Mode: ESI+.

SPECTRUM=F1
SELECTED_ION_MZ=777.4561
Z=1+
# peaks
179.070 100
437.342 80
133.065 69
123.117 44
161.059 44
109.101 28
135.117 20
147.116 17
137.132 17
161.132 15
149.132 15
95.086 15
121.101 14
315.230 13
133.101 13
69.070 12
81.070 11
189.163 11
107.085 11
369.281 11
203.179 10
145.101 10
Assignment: Low-mass fragments fit 161.132 C12H17+, 149.132 C11H17+, 147.116 C11H15+, 145.101 C11H13+, 137.132 C10H17+, 135.117 C10H15+, 133.101 C10H13+, 123.117 C9H15+, 121.101 C9H13+, 109.101 C8H13+, 107.085 C8H11+, 95.086 C7H11+, 81.070 C6H9+, 69.070 C5H9+. Formula: undetermined. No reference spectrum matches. RT 5.8 min.

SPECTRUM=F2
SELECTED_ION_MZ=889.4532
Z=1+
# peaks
725.385 100 (C39H58NaO11+)
707.376 46 (C39H56NaO10+)
889.453 30 (precursor)
681.395 21 (C38H58NaO9+)
663.384 19 (C38H56NaO8+)
845.467 12 (C44H70NaO14+ loss of CO2)
621.376 8
437.340 4
187.058 3
109.101 3
228.826 2
289.053 2
589.598 2
646.761 2
Assignment: Tentative composition C45H70NaO16+. RT 5.8 min.

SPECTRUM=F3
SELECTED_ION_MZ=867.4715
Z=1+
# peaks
437.340 100
123.117 81 (C9H15+)
109.101 44 (C8H13+)
127.039 29 (C6H7O3+)
247.169 26 (C16H23O2+)
191.179 26 (C14H23+)
135.117 26 (C10H15+)
315.231 23 (C21H31O2+)
95.086 23 (C7H11+)
187.148 20 (C14H19+)
85.029 20 (C4H5O2+)
121.101 20 (C9H13+)
137.132 20 (C10H17+)
203.179 17 (C15H23+)
161.132 17 (C12H17+)
149.132 16 (C11H17+)
189.163 15 (C14H21+)
369.279 15 (C25H37O2+)
245.153 15 (C16H21O2+)
107.086 14 (C8H11+)
201.164 14 (C15H21+)
163.148 13 (C12H19+)
Assignment: Tentative composition C43H72NaO16+. This ion alone may not settle the call. RT 5.8 min.

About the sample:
Species: Ceanothus americanus
Instrument: Orbitrap Fusion
Study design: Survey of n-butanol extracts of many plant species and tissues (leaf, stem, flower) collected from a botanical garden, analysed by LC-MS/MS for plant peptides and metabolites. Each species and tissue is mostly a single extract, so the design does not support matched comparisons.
This injection: material: flower; setting: botanical garden, adult live plants
Title: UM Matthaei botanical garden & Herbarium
